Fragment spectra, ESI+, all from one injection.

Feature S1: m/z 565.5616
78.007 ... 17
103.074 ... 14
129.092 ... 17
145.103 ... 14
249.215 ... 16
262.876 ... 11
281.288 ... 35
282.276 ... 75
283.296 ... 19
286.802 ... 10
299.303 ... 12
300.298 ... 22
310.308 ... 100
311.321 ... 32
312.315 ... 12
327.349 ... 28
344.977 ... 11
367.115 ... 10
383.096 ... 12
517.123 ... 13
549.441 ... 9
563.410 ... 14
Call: Tentatively N-[2-(hexadecanoylamino)ethyl]octadecanamide, CCCCCCCCCCCCCCCCCC(=O)NCCNC(=O)CCCCCCCCCCCCCCC or a related isomer (C36H72N2O2, [M+H]+). A better scan would help confirm this. Eluted at 515 s.
Peaks:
- 103.074 C5H11O2+
- 129.092 C7H13O2+
- 145.103 C11H13+
- 282.276 C18H36NO+
- 299.303 C18H39N2O+
- 310.308 C20H40NO+
Chance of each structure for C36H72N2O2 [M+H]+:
- N-[2-(hexadecanoylamino)ethyl]octadecanamide, CCCCCCCCCCCCCCCCCC(=O)NCCNC(=O)CCCCCCCCCCCCCCC (0.59)
- none of these (0.41)

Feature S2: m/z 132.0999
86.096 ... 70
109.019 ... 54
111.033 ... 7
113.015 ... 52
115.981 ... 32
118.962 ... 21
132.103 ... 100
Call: Precursor loses CH2O2 to 86.096. Small ions: 86.096 C5H12N+. No confident formula. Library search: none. Eluted at 520 s.

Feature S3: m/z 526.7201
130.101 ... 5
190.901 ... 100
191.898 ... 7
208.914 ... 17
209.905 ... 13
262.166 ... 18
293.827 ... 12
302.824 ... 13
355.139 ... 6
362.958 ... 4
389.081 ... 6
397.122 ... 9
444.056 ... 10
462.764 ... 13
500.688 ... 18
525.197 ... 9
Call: Reads as inorganic or metal-containing ion. A better scan would help confirm this. Eluted at 535 s.

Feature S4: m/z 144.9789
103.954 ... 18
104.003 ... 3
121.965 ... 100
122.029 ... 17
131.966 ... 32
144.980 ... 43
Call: Reads as inorganic or metal-containing ion. Eluted at 545 s.

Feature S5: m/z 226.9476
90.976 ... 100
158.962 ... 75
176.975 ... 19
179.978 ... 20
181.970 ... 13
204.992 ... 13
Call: Reads as inorganic or metal-containing ion. A better scan would help confirm this. Eluted at 548 s.

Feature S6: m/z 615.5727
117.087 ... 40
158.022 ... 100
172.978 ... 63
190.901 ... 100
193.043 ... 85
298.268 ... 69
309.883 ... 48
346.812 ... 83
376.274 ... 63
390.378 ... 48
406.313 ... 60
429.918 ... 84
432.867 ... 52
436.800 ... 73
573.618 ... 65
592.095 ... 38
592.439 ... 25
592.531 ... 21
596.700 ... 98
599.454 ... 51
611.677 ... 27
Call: Tentative composition C38H76N2NaO2+. This ion alone may not settle the call. Eluted at 569 s.

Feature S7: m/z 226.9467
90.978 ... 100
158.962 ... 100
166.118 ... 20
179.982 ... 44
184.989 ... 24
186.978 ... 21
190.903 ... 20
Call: Reads as inorganic or metal-containing ion. A better scan would help confirm this. Eluted at 569 s.

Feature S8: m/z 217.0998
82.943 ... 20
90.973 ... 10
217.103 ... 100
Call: Reads as inorganic or metal-containing ion. A better scan would help confirm this. Eluted at 572 s.

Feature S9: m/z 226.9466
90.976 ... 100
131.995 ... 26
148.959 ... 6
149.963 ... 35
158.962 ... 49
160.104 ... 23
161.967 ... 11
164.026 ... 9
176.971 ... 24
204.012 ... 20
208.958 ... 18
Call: Reads as inorganic or metal-containing ion. A better scan would help confirm this. Eluted at 573 s.

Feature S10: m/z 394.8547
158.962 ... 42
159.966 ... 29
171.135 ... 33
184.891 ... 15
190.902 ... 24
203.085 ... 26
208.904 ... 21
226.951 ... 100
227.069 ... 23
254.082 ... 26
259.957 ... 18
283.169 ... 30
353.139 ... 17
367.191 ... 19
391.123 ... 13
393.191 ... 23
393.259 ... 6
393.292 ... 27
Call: Reads as inorganic or metal-containing ion. A better scan would help confirm this. Eluted at 574 s.

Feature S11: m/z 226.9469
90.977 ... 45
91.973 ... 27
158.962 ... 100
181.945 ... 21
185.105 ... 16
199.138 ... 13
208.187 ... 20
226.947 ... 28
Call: Reads as inorganic or metal-containing ion. A better scan would help confirm this. Eluted at 575 s.

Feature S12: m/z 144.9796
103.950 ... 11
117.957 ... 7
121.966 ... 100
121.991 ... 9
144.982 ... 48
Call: Reads as inorganic or metal-containing ion. A better scan would help confirm this. Eluted at 578 s.

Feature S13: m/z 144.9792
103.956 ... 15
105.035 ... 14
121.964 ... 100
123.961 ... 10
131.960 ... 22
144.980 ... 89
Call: Reads as inorganic or metal-containing ion. Eluted at 580 s.

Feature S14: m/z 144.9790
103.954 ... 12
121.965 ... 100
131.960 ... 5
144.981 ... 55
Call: Reads as inorganic or metal-containing ion. Eluted at 581 s.

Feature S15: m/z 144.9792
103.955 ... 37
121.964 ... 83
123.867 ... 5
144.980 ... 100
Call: Reads as inorganic or metal-containing ion. A better scan would help confirm this. Eluted at 582 s.

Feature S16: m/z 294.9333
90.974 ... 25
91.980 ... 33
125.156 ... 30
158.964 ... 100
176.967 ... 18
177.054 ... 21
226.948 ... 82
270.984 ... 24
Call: Reads as inorganic or metal-containing ion. Eluted at 583 s.

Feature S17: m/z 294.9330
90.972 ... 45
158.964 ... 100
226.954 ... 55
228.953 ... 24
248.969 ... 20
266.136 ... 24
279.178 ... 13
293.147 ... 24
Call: Reads as inorganic or metal-containing ion. A better scan would help confirm this. Eluted at 586 s.

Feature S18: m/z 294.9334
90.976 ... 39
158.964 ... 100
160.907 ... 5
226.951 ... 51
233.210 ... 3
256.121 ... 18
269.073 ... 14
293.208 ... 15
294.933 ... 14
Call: Reads as inorganic or metal-containing ion. Eluted at 586 s.

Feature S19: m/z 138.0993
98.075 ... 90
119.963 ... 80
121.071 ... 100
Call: Reads as inorganic or metal-containing ion. A better scan would help confirm this. Eluted at 590 s.

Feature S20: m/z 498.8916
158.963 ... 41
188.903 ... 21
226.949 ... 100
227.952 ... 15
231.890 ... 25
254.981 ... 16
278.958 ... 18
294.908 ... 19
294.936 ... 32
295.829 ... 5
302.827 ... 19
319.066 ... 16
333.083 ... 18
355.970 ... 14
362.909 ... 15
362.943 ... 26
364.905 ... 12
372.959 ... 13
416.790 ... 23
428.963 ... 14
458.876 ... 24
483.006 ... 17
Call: Reads as inorganic or metal-containing ion. A better scan would help confirm this. Eluted at 593 s.

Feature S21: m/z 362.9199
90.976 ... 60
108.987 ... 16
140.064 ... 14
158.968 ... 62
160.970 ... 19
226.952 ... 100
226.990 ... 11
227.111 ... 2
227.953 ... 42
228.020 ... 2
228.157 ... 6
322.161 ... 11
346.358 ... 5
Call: Reads as inorganic or metal-containing ion. Eluted at 595 s.

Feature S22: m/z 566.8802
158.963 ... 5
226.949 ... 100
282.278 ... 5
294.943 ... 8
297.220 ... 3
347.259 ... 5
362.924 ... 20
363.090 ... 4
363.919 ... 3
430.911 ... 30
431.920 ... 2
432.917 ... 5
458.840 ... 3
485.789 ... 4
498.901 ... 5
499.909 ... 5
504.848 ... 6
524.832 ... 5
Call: Reads as inorganic or metal-containing ion. Eluted at 596 s.

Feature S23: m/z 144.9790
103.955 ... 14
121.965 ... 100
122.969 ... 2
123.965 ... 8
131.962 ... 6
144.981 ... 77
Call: Reads as inorganic or metal-containing ion. Eluted at 596 s.

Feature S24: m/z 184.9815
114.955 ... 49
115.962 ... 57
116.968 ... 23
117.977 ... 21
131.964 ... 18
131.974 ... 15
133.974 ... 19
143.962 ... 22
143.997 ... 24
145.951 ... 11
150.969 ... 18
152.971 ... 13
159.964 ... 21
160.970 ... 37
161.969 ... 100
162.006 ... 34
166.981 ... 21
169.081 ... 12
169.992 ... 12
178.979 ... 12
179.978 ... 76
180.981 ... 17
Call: Reads as inorganic or metal-containing ion. A better scan would help confirm this. Eluted at 600 s.

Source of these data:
Species: Homo sapiens
Instrument: maXis
This injection: method: C18 reverse phase, ESI positive, maXis; clinical group: healthy; material: facial skin swab; extract: ethanol-water 1:1
Project: Shiseido skin samples
Keywords: skin, beauty products
